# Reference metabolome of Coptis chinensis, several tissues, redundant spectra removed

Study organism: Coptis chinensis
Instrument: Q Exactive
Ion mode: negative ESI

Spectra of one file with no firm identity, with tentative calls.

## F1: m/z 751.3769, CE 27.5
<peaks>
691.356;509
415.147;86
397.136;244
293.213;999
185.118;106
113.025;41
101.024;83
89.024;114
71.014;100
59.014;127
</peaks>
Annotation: Losses from the precursor: C2H4O2 to 691.356. Tentative formulas, best first: C35H59O17- (score 0.83, explains 92%). Under C35H59O17-: fragments: 691.356 C33H55O15-, 415.147 C15H27O13-, 397.136 C15H25O12-, 293.213 C18H29O3-, 185.118 C10H17O3-, 113.025 C5H5O3-, 101.024 C4H5O3-, 89.024 C3H5O3-, 71.014 C3H3O2-, 59.014 C2H3O2-. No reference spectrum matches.

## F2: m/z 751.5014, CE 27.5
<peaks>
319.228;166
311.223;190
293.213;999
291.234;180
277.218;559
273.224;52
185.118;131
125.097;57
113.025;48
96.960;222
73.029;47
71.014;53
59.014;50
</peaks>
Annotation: By mass alone: 125.097 C8H13O-, 71.014 C3H3O2-. Tentative formulas, best first: C41H72N2O8P- (score 0.20, explains 90%). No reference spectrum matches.

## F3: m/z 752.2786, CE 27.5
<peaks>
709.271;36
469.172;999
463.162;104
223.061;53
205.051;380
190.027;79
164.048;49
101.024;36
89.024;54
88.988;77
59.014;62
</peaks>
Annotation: By mass alone: 89.024 C3H5O3-, 59.014 C2H3O2-. Tentative formulas, best first: C35H46NO17- (score 0.29, explains 94%). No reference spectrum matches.

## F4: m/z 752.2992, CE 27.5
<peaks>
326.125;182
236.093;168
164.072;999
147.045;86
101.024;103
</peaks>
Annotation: Tentative formulas, best first: C32H50NO19- (score 0.82, explains 100%); C43H47NO9P- (score 0.15, explains 100%). Under C32H50NO19-: assigned ions: 326.125 C15H20NO7-, 236.093 C12H14NO4-, 164.072 C9H10NO2-, 147.045 C9H7O2-, 101.024 C4H5O3-. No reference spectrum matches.

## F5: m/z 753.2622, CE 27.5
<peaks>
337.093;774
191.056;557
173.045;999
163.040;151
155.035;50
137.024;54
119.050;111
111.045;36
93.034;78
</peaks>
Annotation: Tentative formulas, best first: C35H45O18- (score 0.79, explains 100%). The first would be C35H46O18 as [M-H]-. Under C35H45O18-: fragments: 337.093 C16H17O8-, 191.056 C7H11O6-, 173.045 C7H9O5-, 163.040 C9H7O3-, 155.035 C7H7O4-, 137.024 C7H5O3-, 119.050 C8H7O-, 93.034 C6H5O-. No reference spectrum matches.

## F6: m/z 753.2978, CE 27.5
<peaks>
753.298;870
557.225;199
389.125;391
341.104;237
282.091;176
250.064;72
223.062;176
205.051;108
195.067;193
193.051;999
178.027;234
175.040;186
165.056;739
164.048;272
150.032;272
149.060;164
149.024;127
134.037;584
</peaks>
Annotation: Tentative composition C36H49O17-.
Annotated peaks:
134.037 = C8H6O2-•
149.024 = C8H5O3-
149.060 = C9H9O2-
150.032 = C8H6O3-•
164.048 = C9H8O3-•
165.056 = C9H9O3-
175.040 = C10H7O3-
178.027 = C9H6O4-•
193.051 = C10H9O4-
195.067 = C10H11O4-
205.051 = C11H9O4-
223.062 = C11H11O5-
282.091 = C17H14O4-•
341.104 = C19H17O6-
389.125 = C20H21O8-
557.225 = C26H37O13- (loss of C10H12O4)
753.298 = C36H49O17- precursor

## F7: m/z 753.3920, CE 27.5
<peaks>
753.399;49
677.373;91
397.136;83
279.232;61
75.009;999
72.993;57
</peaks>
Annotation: Tentative formulas, best first: C35H61O17- (score 0.90, explains 87%). Under C35H61O17-: fragment formulas: 677.373 C33H57O14-, 397.136 C15H25O12-, 279.232 C18H31O2-, 75.009 C2H3O3-, 72.993 C2HO3-. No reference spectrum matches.

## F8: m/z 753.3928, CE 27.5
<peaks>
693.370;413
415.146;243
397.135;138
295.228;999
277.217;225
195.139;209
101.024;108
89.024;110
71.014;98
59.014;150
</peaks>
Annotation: Losses from the precursor: C2H4O2 to 693.370. Tentative formulas, best first: C35H61O17- (score 0.74, explains 96%). Under C35H61O17-: fragments: 693.370 C33H57O15-, 415.146 C15H27O13-, 397.135 C15H25O12-, 295.228 C18H31O3-, 277.217 C18H29O2-, 195.139 C12H19O2-, 101.024 C4H5O3-, 89.024 C3H5O3-, 71.014 C3H3O2-, 59.014 C2H3O2-. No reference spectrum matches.

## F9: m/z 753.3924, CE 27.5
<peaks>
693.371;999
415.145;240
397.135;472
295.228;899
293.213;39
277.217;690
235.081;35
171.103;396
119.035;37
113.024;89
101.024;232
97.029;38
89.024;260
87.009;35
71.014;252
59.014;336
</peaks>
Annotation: Losses from the precursor: C2H4O2 to 693.371. Tentative formulas, best first: C35H61O17- (score 0.89, explains 96%). Under C35H61O17-: peaks explained: 693.371 C33H57O15-, 415.145 C15H27O13-, 397.135 C15H25O12-, 295.228 C18H31O3-, 277.217 C18H29O2-, 171.103 C9H15O3-, 113.024 C5H5O3-, 101.024 C4H5O3-, 89.024 C3H5O3-, 71.014 C3H3O2-, 59.014 C2H3O2-. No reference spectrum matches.

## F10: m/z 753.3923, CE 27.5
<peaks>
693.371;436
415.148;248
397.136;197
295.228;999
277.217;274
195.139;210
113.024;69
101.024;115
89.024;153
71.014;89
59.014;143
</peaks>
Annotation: Losses from the precursor: C2H4O2 to 693.371. By mass alone: 113.024 C5H5O3-, 101.024 C4H5O3-, 89.024 C3H5O3-, 71.014 C3H3O2-, 59.014 C2H3O2-. Often a marker: 89.024 (lactate); isomers are possible. Tentative formulas, best first: C46H58O7P- (score 0.39, explains 96%). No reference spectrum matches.

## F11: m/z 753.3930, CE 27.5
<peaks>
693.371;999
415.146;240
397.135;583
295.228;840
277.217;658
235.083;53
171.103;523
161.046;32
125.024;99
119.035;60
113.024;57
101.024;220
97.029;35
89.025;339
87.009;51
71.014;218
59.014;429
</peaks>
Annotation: Losses from the precursor: C2H4O2 to 693.371. Tentative formulas, best first: C35H61O17- (score 0.70, explains 96%). Under C35H61O17-: fragment formulas: 693.371 C33H57O15-, 415.146 C15H27O13-, 397.135 C15H25O12-, 295.228 C18H31O3-, 277.217 C18H29O2-, 235.083 C9H15O7-, 171.103 C9H15O3-, 125.024 C6H5O3-, 119.035 C4H7O4-, 113.024 C5H5O3-, 101.024 C4H5O3-, 89.025 C3H5O3-, 87.009 C3H3O3-, 71.014 C3H3O2-, 59.014 C2H3O2-. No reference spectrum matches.

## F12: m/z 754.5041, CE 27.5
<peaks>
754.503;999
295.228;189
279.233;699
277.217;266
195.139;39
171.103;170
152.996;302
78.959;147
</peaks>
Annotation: Probably PE 36:4;O, C41H74NO9P, as [M-H]-.
Annotated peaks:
78.959 = O3P-
152.996 = C3H6O5P-
171.103 = C9H15O3-
195.139 = C12H19O2-
277.217 = C18H29O2-
279.233 = C18H31O2-
295.228 = C18H31O3-
754.503 = C41H73NO9P- precursor

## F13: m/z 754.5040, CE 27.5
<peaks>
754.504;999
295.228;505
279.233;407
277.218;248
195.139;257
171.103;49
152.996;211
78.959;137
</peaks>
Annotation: Probably PE 36:4;O, C41H74NO9P, as [M-H]-.
Annotated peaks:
78.959 = O3P-
152.996 = C3H6O5P-
171.103 = C9H15O3-
195.139 = C12H19O2-
277.218 = C18H29O2-
279.233 = C18H31O2-
295.228 = C18H31O3-
754.504 = C41H73NO9P- precursor

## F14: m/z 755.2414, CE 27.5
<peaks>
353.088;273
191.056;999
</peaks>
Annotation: Tentative composition C34H43O19-.
Annotated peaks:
191.056 = C7H11O6-
353.088 = C16H17O9-

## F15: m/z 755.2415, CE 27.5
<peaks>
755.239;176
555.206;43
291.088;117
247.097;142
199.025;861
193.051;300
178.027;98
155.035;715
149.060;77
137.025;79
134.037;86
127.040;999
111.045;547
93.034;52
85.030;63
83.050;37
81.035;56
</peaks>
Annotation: Tentative composition C34H43O19-.
Annotated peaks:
81.035 = C5H5O-
85.030 = C4H5O2-
93.034 = C6H5O-
111.045 = C6H7O2-
127.040 = C6H7O3-
137.025 = C7H5O3-
149.060 = C9H9O2-
155.035 = C7H7O4-
193.051 = C10H9O4-
199.025 = C8H7O6-
247.097 = C14H15O4-
291.088 = C15H15O6-
555.206 = C26H35O13-
755.239 = C34H43O19- precursor

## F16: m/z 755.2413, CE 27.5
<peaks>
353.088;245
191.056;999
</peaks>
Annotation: Tentative composition C34H43O19-.
Annotated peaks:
191.056 = C7H11O6-
353.088 = C16H17O9-

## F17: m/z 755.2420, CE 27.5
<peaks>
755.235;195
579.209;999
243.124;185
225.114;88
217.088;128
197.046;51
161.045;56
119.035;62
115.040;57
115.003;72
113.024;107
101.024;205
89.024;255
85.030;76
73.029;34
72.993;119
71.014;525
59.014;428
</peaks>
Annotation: Tentative composition C34H43O19-.
Annotated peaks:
59.014 = C2H3O2-
71.014 = C3H3O2-
72.993 = C2HO3-
85.030 = C4H5O2-
89.024 = C3H5O3-
101.024 = C4H5O3-
113.024 = C5H5O3-
115.003 = C4H3O4-
115.040 = C5H7O3-
119.035 = C4H7O4-
161.045 = C6H9O5-
197.046 = C9H9O5-
217.088 = C13H13O3-
225.114 = C12H17O4-
243.124 = C12H19O5-
579.209 = C28H35O13- (loss of C6H8O6)
755.235 = C34H43O19- precursor

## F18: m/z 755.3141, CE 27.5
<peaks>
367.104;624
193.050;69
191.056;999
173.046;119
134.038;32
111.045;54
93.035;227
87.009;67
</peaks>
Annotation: Tentative formulas, best first: C36H51O17- (score 0.88, explains 100%). The first would be C36H52O17 as [M-H]-. Under C36H51O17-: fragment formulas: 367.104 C17H19O9-, 193.050 C10H9O4-, 191.056 C7H11O6-, 173.046 C7H9O5-, 111.045 C6H7O2-, 93.035 C6H5O-, 87.009 C3H3O3-. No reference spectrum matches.

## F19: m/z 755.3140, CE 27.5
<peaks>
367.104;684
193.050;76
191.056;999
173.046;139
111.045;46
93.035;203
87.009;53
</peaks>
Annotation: Tentative formulas, best first: C36H51O17- (score 0.89, explains 100%). The first would be C36H52O17 as [M-H]-. Under C36H51O17-: fragments: 367.104 C17H19O9-, 193.050 C10H9O4-, 191.056 C7H11O6-, 173.046 C7H9O5-, 111.045 C6H7O2-, 93.035 C6H5O-, 87.009 C3H3O3-. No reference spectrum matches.

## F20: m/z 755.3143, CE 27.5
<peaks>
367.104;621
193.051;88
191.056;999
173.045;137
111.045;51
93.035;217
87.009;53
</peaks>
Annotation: Tentative formulas, best first: C36H51O17- (score 0.85, explains 100%). The first would be C36H52O17 as [M-H]-. Under C36H51O17-: fragment formulas: 367.104 C17H19O9-, 193.051 C10H9O4-, 191.056 C7H11O6-, 173.045 C7H9O5-, 111.045 C6H7O2-, 93.035 C6H5O-, 87.009 C3H3O3-. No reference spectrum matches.

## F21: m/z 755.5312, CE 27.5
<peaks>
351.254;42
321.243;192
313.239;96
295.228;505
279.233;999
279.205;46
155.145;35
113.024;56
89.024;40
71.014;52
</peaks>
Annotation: Tentative formulas, best first: C42H75O11- (score 0.87, explains 83%). Under C42H75O11-: main product ions: 351.254 C21H35O4-, 321.243 C20H33O3-, 313.239 C18H33O4-, 295.228 C18H31O3-, 279.233 C18H31O2-, 113.024 C5H5O3-, 89.024 C3H5O3-, 71.014 C3H3O2-. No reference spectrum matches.

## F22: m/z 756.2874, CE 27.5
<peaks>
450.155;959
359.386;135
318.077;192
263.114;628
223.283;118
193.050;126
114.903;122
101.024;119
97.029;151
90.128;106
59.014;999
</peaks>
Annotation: Tentative formulas, best first: C38H46NO15- (score 0.64, explains 76%). The first would be C38H47NO15 as [M-H]-. Under C38H46NO15-: assigned ions: 450.155 C25H24NO7-, 318.077 C19H12NO4-, 263.114 C11H19O7-, 193.050 C10H9O4-, 101.024 C4H5O3-, 97.029 C5H5O2-, 59.014 C2H3O2-. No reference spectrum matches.

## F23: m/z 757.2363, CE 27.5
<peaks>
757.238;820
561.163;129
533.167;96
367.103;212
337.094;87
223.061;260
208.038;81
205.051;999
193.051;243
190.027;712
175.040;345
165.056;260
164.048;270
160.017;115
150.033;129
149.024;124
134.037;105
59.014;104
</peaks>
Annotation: Tentative composition C37H41O17-.
Annotated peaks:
59.014 = C2H3O2-
134.037 = C8H6O2-•
149.024 = C8H5O3-
150.033 = C8H6O3-•
164.048 = C9H8O3-•
165.056 = C9H9O3-
175.040 = C10H7O3-
190.027 = C10H6O4-•
193.051 = C10H9O4-
205.051 = C11H9O4-
223.061 = C11H11O5-
337.094 = C16H17O8-
367.103 = C17H19O9-
533.167 = C26H29O12-
561.163 = C27H29O13- (loss of C10H12O4)
757.238 = C37H41O17- precursor

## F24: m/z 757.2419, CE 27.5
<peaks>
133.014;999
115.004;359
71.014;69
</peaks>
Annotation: Tentative formulas, best first: C30H45O22- (score 0.56, explains 100%); C31H41N4O18- (score 0.26, explains 100%); C41H42O12P- (score 0.14, explains 100%). Under C30H45O22-: peaks explained: 133.014 C4H5O5-, 115.004 C4H3O4-, 71.014 C3H3O2-. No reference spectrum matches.

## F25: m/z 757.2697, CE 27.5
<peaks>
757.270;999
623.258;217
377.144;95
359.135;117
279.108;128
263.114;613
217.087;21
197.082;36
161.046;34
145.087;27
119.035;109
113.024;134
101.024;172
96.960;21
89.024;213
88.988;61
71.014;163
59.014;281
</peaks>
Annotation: By mass alone: 113.024 C5H5O3-, 101.024 C4H5O3-, 89.024 C3H5O3-, 71.014 C3H3O2-, 59.014 C2H3O2-. Often a marker: 113.024 (hexuronic acid or hexose fragment), 89.024 (lactate); isomers are possible. Formula: undetermined. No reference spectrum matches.
